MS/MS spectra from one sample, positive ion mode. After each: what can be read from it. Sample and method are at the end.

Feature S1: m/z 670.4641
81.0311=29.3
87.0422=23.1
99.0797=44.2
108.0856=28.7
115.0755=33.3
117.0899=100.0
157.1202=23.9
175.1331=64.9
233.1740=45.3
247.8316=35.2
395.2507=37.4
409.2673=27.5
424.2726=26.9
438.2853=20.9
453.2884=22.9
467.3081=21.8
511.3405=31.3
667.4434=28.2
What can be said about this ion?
Low-mass fragments fit 115.0755 C6H11O2+. No formula scored well. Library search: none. It comes off at 555 s.

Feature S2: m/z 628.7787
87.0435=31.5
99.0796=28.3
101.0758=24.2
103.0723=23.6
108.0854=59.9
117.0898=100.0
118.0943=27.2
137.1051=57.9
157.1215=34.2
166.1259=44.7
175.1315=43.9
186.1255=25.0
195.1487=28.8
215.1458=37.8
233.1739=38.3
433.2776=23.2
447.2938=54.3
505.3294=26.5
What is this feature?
Low-mass fragments fit 157.1215 C9H17O2+, 87.0435 C4H7O2+. No formula scored well. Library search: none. It comes off at 545 s.

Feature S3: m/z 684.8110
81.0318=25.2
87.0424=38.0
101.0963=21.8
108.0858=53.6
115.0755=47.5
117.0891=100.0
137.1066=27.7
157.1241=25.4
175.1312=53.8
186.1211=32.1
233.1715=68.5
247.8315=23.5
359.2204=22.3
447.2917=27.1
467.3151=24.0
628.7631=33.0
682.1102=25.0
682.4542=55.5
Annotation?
Low-mass fragments fit 137.1066 C8H13N2+, 115.0755 C6H11O2+, 101.0963 C6H13O+. No formula scored well. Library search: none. It comes off at 548 s.

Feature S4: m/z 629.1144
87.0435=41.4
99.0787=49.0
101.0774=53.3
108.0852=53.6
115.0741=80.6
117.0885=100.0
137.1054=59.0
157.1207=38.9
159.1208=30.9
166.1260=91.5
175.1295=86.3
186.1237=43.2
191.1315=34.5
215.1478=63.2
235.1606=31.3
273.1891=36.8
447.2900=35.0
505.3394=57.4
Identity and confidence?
Low-mass fragments fit 87.0435 C4H7O2+. No formula scored well. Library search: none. It comes off at 544 s.

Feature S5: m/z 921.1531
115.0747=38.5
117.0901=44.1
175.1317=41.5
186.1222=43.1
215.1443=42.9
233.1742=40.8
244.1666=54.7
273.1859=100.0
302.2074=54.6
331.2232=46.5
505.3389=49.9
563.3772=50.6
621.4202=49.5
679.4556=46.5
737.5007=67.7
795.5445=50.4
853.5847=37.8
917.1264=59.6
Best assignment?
Low-mass fragments fit 115.0747 C6H11O2+. No formula scored well. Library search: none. It comes off at 551 s.

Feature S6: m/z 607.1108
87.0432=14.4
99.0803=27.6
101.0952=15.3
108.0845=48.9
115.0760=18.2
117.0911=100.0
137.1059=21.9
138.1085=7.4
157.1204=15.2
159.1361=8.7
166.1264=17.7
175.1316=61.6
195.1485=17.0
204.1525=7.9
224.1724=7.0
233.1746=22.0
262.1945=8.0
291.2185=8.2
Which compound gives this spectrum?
Low-mass fragments fit 117.0911 C6H13O2+, 99.0803 C6H11O+, 87.0432 C4H7O2+. No formula scored well. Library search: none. It comes off at 554 s.

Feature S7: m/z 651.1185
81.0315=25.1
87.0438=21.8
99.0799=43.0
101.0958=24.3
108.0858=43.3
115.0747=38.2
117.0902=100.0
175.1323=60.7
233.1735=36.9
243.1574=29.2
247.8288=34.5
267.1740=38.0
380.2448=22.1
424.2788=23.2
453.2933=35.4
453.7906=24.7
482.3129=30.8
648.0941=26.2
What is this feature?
Low-mass fragments fit 101.0958 C6H13O+, 99.0799 C6H11O+, 87.0438 C4H7O2+. No formula scored well. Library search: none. It comes off at 543 s.

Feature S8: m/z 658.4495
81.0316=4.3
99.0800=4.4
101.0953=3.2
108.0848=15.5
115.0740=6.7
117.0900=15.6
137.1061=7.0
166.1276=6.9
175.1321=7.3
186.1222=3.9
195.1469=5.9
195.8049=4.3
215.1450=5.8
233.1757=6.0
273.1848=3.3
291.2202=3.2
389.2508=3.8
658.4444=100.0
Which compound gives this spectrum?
Low-mass fragments fit 137.1061 C8H13N2+, 99.0800 C6H11O+. No formula scored well. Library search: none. It comes off at 542 s.

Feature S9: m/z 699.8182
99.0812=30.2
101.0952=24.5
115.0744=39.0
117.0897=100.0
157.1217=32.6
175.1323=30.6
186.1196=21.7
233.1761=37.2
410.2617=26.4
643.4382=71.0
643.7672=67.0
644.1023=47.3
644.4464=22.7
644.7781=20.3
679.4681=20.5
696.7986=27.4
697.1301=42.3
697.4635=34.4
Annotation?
Low-mass fragments fit 157.1217 C9H17O2+. No formula scored well. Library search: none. It comes off at 546 s.

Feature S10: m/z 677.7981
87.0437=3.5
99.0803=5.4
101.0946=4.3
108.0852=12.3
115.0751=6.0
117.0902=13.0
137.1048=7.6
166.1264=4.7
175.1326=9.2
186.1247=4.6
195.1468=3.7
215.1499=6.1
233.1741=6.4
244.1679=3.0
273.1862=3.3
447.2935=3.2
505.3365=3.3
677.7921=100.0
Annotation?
Low-mass fragments fit 115.0751 C6H11O2+, 99.0803 C6H11O+, 87.0437 C4H7O2+. No formula scored well. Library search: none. It comes off at 552 s.

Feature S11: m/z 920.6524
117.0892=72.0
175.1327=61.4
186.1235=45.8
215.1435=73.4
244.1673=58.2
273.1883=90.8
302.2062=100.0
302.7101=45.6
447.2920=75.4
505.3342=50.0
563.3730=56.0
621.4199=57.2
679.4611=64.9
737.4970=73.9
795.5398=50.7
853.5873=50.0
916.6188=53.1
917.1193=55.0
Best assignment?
No formula scored well. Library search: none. It comes off at 550 s.

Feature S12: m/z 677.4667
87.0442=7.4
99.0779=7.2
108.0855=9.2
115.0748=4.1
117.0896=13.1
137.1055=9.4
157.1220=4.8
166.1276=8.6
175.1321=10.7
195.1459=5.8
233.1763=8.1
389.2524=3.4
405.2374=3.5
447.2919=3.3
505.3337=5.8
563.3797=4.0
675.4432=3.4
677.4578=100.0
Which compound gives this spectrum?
Low-mass fragments fit 157.1220 C9H17O2+, 115.0748 C6H11O2+, 87.0442 C4H7O2+. No formula scored well. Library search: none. It comes off at 551 s.

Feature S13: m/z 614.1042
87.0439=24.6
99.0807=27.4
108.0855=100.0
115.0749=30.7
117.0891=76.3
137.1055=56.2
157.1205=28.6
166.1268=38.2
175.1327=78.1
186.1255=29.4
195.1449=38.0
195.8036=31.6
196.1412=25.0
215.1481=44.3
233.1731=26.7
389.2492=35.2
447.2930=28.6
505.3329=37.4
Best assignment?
Low-mass fragments fit 115.0749 C6H11O2+, 99.0807 C6H11O+, 87.0439 C4H7O2+. No formula scored well. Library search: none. It comes off at 548 s.

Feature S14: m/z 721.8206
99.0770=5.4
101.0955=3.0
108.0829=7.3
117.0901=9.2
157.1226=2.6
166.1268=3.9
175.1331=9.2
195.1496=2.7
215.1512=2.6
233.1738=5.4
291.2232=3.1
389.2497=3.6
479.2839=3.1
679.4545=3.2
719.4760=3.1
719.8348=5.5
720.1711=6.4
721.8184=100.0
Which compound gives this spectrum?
Low-mass fragments fit 101.0955 C6H13O+. No formula scored well. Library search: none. It comes off at 545 s.

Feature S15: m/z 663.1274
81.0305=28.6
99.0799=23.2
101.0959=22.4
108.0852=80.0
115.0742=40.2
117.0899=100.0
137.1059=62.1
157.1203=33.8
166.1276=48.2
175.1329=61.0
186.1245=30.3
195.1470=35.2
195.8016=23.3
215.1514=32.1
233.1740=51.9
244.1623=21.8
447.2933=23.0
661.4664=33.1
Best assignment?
Low-mass fragments fit 101.0959 C6H13O+, 99.0799 C6H11O+. No formula scored well. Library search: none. It comes off at 555 s.

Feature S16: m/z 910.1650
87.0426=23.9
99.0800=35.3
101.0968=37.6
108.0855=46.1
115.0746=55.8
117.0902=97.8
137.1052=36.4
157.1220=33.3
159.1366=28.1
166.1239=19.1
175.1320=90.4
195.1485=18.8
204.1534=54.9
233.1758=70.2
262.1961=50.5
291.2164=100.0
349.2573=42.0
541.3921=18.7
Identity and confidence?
Low-mass fragments fit 157.1220 C9H17O2+, 99.0800 C6H11O+. No formula scored well. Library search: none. It comes off at 553 s.

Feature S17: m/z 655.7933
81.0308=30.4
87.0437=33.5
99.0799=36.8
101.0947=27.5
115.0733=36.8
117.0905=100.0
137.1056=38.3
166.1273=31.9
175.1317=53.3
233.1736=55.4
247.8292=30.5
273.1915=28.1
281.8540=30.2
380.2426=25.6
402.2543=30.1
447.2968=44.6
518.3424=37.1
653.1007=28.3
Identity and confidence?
Low-mass fragments fit 117.0905 C6H13O2+, 99.0799 C6H11O+, 87.0437 C4H7O2+. No formula scored well. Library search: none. It comes off at 556 s.

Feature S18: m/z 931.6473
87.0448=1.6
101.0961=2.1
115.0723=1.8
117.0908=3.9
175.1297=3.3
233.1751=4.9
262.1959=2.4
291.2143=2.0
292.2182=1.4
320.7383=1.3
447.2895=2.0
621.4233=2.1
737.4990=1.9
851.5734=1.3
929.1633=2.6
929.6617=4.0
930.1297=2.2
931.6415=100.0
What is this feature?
Low-mass fragments fit 117.0908 C6H13O2+, 101.0961 C6H13O+. No formula scored well. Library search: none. It comes off at 549 s.

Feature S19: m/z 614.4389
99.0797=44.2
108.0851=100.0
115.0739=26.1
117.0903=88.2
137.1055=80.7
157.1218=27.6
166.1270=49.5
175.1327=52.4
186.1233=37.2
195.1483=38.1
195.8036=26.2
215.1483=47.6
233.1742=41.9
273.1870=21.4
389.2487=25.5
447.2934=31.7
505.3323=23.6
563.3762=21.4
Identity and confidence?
Low-mass fragments fit 157.1218 C9H17O2+. No formula scored well. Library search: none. It comes off at 550 s.

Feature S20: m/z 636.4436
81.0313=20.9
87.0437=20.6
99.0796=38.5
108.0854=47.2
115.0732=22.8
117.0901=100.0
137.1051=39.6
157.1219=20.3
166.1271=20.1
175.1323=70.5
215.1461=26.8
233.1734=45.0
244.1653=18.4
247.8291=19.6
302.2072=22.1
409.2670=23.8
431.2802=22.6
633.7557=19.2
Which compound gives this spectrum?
Low-mass fragments fit 157.1219 C9H17O2+, 87.0437 C4H7O2+. No formula scored well. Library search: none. It comes off at 545 s.

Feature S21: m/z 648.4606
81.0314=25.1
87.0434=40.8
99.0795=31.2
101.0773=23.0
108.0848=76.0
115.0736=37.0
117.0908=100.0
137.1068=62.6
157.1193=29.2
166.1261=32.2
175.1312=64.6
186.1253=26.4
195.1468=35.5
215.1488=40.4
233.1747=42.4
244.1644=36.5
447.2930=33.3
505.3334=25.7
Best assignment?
Low-mass fragments fit 137.1068 C8H13N2+, 117.0908 C6H13O2+, 87.0434 C4H7O2+. No formula scored well. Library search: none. It comes off at 556 s.

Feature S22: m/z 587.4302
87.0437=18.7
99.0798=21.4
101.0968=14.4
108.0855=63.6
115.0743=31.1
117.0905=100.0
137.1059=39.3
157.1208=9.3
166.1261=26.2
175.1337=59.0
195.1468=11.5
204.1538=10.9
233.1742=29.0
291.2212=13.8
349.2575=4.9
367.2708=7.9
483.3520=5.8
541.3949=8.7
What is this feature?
Low-mass fragments fit 117.0905 C6H13O2+, 87.0437 C4H7O2+. No formula scored well. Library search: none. It comes off at 541 s.

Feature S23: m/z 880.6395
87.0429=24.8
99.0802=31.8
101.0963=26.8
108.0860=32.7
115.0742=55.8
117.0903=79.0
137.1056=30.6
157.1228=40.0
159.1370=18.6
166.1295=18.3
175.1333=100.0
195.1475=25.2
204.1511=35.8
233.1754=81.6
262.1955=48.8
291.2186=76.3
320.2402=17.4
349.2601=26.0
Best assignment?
Low-mass fragments fit 117.0903 C6H13O2+, 101.0963 C6H13O+, 99.0802 C6H11O+. No formula scored well. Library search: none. It comes off at 541 s.

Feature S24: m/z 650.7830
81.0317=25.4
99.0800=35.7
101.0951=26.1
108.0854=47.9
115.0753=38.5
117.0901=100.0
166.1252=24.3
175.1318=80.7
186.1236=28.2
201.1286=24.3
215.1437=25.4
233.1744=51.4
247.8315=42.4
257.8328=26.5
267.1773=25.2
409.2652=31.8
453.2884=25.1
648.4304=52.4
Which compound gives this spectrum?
Low-mass fragments fit 115.0753 C6H11O2+, 99.0800 C6H11O+. No formula scored well. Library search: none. It comes off at 543 s.

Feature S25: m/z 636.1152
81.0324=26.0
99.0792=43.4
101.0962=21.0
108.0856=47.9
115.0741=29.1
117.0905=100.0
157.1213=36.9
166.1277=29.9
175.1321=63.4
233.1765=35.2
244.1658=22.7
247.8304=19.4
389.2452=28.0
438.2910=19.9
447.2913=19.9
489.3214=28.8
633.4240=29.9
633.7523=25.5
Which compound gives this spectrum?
Low-mass fragments fit 117.0905 C6H13O2+, 101.0962 C6H13O+. No formula scored well. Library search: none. It comes off at 543 s.
